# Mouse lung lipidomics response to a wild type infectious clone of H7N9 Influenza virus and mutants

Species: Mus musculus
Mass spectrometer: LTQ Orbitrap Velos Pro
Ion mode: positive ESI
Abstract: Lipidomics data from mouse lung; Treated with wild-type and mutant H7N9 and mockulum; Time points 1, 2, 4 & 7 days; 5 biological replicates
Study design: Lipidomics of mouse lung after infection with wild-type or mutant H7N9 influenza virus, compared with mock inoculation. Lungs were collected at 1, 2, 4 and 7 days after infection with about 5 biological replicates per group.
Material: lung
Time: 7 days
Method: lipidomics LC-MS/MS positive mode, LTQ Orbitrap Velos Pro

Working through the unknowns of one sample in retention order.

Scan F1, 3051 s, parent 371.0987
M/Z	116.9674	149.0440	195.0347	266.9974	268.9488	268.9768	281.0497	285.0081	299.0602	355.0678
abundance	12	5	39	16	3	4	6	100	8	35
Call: Reads as siloxane background ion. Estimated probability 0.95.

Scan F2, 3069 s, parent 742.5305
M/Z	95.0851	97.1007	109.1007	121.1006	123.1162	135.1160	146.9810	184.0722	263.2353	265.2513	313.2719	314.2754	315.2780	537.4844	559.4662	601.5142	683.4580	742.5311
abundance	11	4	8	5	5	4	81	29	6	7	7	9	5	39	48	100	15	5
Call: Best ion formula, uncertain: C41H77NO8P+. This scan alone may not settle the call. Estimated probability 0.77.
Annotated peaks: 742.5311 C41H77NO8P+ precursor; 683.4580 C38H68O8P+ (C3H9N lost); 601.5142 C39H69O4+; 537.4844 C34H65O4+; 313.2719 C19H37O3+; 265.2513 C18H33O+; 263.2353 C18H31O+; 184.0722 C5H15NO4P+; 123.1162 C9H15+; 121.1006 C9H13+; 109.1007 C8H13+; 95.0851 C7H11+

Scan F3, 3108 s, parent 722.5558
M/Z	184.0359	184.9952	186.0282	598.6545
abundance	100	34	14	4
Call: Candidate ion formulas, none certain: C39H82NO6P2+, score 0.18.

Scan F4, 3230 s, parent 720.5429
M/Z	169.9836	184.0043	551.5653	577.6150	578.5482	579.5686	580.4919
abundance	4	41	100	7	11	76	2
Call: Candidate ion formulas, none certain: C39H80NO6P2+, score 0.11.

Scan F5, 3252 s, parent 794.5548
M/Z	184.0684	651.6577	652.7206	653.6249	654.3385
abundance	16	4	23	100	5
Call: Best ion formula, uncertain: C45H79NO8P+. The selected precursor is its M+2 isotope peak.

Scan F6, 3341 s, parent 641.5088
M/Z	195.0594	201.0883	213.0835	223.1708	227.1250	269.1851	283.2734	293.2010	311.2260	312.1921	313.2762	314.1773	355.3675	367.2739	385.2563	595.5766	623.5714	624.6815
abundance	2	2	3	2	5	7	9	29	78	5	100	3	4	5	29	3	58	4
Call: The ion is C41H69O5+. This scan alone may not settle the call. Some main peaks are unassigned, so the spectrum may be mixed.

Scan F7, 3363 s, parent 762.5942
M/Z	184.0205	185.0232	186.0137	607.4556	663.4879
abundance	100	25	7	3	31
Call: The ion is C42H85NO8P+. This scan alone may not settle the call.

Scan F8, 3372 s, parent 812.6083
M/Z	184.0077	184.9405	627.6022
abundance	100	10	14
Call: Best ion formula, uncertain: C44H88NNaO8P+.

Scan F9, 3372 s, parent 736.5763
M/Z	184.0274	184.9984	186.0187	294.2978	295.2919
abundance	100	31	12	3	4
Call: Best ion formula, uncertain: C40H83NO8P+. Class: Glycerophospholipids. This scan alone may not settle the call. Estimated probability 0.82.
Annotated peaks: 184.9984 C7H6O4P+; 184.0274 C8H9O3P+•

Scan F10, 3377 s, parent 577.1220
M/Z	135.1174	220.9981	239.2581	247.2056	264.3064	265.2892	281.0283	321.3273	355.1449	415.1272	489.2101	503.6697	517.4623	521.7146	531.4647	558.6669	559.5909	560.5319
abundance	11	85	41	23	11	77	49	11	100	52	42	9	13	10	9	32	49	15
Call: Reads as siloxane background ion. This scan alone may not settle the call. Estimated probability 0.93.

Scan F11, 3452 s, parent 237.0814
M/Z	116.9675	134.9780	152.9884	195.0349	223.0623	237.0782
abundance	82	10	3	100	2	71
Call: Reads as calcium adduct ion (CaC8H21O3S+). Estimated probability 0.93.

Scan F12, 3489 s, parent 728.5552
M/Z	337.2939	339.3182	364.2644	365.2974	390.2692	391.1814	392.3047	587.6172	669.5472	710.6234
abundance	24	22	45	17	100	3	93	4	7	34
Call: Best ion formula, uncertain: C41H79NO7P+. This scan alone may not settle the call.

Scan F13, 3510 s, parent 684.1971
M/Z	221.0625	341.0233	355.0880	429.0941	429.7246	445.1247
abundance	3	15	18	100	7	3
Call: Reads as siloxane background ion. This scan alone may not settle the call. Estimated probability 0.93.

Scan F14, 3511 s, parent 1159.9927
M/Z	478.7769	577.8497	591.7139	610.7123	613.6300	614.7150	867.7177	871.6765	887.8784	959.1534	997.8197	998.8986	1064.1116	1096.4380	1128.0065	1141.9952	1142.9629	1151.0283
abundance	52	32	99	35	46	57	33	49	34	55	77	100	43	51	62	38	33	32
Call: Best ion formula, uncertain: C70H136NaO10+. Another ion of the same compound would help confirm this.

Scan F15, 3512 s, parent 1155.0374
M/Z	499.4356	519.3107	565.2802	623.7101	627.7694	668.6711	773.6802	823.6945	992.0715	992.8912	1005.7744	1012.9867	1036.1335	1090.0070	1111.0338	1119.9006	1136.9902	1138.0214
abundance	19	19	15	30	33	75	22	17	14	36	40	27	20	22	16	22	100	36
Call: Best ion formula, uncertain: C70H140NO10+. Another ion of the same compound would help confirm this.
